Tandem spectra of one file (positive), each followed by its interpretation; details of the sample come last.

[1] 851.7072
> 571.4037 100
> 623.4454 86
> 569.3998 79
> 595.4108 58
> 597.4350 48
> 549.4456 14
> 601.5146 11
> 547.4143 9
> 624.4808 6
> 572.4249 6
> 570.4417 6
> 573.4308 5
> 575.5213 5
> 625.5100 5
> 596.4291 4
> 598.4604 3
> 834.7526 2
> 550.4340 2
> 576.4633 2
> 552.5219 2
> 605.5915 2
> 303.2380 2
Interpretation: The ion is C53H96NaO6+. A better scan would help confirm this. Some main peaks are unassigned, so the spectrum may be mixed. Elutes at 27.1 min.

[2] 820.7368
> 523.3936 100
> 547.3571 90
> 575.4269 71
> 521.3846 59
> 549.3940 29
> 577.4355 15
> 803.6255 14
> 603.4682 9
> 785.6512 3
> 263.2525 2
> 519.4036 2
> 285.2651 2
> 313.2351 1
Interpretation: The ion is C51H98NO6+. A better scan would help confirm this. Some main peaks are unassigned, so the spectrum may be mixed. Elutes at 27.2 min.

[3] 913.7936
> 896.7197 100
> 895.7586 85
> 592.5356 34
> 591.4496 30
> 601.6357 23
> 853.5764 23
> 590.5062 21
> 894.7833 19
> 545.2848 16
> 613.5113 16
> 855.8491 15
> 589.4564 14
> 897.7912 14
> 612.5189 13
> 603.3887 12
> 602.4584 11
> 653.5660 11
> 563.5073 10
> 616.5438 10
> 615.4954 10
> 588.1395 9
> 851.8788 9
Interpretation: Best ion formula, uncertain: C57H105N2O6+. This ion alone may not settle the call. Elutes at 27.2 min.

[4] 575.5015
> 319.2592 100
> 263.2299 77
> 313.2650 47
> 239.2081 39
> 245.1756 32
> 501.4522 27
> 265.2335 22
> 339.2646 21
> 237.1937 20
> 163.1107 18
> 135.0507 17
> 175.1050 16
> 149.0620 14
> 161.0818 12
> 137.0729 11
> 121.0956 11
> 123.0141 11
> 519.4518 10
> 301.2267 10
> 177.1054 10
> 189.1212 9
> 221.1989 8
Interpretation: The ion is C37H67O4+. A better scan would help confirm this. Some main peaks are unassigned, so the spectrum may be mixed. Elutes at 27.2 min.

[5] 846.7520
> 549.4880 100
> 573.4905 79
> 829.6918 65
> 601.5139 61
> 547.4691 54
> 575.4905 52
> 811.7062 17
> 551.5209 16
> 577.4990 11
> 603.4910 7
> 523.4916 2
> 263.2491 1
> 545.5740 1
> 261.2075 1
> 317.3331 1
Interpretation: The ion is C53H100NO6+. Elutes at 27.2 min.

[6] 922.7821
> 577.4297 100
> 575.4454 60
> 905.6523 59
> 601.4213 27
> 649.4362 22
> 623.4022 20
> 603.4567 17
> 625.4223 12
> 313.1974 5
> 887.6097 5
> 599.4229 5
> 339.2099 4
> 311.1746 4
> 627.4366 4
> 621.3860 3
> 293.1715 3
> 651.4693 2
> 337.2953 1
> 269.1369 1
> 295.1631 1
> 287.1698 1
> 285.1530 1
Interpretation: Best ion formula, uncertain: C59H104NO6+. A better scan would help confirm this. Some main peaks are unassigned, so the spectrum may be mixed. Elutes at 27.2 min.

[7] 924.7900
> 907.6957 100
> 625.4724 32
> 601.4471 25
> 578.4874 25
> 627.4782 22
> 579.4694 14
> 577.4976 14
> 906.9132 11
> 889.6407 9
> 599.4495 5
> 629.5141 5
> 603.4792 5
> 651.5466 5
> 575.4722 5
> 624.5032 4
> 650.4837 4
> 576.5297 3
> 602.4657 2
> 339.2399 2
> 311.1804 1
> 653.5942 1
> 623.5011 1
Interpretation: Best ion formula, uncertain: C59H104NO6+. The selected precursor is its M+2 isotope peak. Elutes at 27.3 min.

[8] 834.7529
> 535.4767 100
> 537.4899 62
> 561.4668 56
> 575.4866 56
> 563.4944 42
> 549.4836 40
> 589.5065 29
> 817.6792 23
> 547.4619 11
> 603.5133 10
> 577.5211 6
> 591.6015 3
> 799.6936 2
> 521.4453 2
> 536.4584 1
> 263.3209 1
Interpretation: The ion is C52H100NO6+. Elutes at 27.3 min.

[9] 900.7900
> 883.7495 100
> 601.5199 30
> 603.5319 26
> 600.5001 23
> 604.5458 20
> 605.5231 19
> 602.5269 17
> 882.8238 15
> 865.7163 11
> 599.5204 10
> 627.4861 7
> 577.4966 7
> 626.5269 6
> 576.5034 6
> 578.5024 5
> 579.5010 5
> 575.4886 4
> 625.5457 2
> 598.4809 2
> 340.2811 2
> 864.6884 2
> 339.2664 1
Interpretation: The ion is C57H104NO6+. The selected precursor is its M+2 isotope peak. Elutes at 27.4 min.

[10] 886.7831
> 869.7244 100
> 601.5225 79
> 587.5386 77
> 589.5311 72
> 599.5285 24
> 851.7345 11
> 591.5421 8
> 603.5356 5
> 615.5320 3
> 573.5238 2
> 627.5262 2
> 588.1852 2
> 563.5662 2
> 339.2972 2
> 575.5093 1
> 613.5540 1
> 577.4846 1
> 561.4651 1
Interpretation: The ion is C56H104NO6+. Elutes at 27.4 min.

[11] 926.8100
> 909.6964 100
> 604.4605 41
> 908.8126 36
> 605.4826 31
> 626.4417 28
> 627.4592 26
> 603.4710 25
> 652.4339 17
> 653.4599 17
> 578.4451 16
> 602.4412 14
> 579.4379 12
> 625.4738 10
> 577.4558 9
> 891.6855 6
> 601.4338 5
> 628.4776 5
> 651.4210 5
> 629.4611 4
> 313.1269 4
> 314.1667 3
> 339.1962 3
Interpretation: The ion is C59H108NO6+. A better scan would help confirm this. Some main peaks are unassigned, so the spectrum may be mixed. Elutes at 27.5 min.

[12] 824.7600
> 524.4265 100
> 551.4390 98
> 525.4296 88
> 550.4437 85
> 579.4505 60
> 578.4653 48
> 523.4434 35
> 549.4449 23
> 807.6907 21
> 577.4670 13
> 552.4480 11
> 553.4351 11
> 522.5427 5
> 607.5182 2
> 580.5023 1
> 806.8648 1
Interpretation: Best ion formula, uncertain: C51H100NO6+. The selected precursor is its M+2 isotope peak. Elutes at 27.6 min.

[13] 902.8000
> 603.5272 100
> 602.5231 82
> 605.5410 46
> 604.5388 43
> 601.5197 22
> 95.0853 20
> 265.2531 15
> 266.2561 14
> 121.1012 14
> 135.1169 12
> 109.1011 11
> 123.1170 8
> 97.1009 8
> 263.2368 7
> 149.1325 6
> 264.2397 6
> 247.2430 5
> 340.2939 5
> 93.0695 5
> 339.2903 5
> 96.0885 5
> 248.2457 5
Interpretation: Fragments with one fitting formula: 149.1325 C11H17+, 135.1169 C10H15+, 123.1170 C9H15+, 121.1012 C9H13+, 109.1011 C8H13+, 97.1009 C7H13+, 95.0853 C7H11+. No formula scored well. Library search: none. Elutes at 27.6 min.

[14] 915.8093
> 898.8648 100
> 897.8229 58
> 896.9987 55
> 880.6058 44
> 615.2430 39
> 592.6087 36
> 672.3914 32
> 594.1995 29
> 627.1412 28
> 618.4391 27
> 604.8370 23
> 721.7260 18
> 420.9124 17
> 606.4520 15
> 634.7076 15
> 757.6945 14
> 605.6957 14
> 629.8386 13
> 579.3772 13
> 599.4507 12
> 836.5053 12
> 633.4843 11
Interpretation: Best ion formula, uncertain: C57H107N2O6+. This ion alone may not settle the call. Some main peaks are unassigned, so the spectrum may be mixed. Elutes at 27.6 min.

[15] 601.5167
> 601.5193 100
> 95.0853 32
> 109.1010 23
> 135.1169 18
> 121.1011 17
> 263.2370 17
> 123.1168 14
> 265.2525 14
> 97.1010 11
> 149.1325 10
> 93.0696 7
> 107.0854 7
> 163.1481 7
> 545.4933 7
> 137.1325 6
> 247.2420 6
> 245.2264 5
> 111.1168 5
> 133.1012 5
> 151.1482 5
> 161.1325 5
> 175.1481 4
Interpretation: Best ion formula, uncertain: C39H69O4+. (p = 0.85). Elutes at 27.6 min.
Peak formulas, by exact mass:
  601.5193 = C39H69O4+ precursor
  545.4933 = C36H65O3+ (C3H4O lost)
  265.2525 = C18H33O+
  263.2370 = C18H31O+
  247.2420 = C18H31+
  245.2264 = C18H29+
  175.1481 = C13H19+
  163.1481 = C12H19+
  161.1325 = C12H17+
  151.1482 = C11H19+
  149.1325 = C11H17+
  137.1325 = C10H17+
  135.1169 = C10H15+
  133.1012 = C10H13+
  123.1168 = C9H15+
  121.1011 = C9H13+
  111.1168 = C8H15+
  109.1010 = C8H13+
  107.0854 = C8H11+
  97.1010 = C7H13+
  95.0853 = C7H11+
  93.0696 = C7H9+

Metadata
Organism: Homo sapiens
Instrument: LTQ Velos ETD
Method: LC-MS/MS lipidomics, positive mode
Clinical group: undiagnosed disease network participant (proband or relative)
Material: blood plasma
Data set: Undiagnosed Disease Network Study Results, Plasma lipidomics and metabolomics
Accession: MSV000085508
